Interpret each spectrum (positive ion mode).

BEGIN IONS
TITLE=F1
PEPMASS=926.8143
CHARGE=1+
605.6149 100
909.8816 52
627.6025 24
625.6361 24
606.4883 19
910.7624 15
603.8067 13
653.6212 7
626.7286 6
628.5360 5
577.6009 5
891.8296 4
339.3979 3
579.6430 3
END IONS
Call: Composition C59H108NO6+; not identified further. RT 1673 s.

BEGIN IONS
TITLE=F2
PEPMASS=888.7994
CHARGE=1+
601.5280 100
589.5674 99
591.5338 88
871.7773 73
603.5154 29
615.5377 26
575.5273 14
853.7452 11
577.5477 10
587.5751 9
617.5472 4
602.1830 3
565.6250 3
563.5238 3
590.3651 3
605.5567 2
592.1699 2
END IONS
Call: Tentative composition C56H106NO6+. Confidence 0.81. RT 1674 s.
Peak formulas, by exact mass: m/z 871.7773 C56H103O6+ (loss of NH3); m/z 591.5338 C38H71O4+; m/z 587.5751 C40H75O2+; m/z 575.5273 C37H69NO3+•

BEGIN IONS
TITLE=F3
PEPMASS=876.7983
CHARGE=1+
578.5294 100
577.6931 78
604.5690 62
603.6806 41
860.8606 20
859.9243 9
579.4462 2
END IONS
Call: Tentative composition C55H106NO6+. RT 1676 s.

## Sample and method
Organism or sample type: Homo sapiens
This injection: extract: modified Folch chloroform/methanol; material: plasma; method: LC-MS positive mode, Orbitrap Velos, CSH column
Project: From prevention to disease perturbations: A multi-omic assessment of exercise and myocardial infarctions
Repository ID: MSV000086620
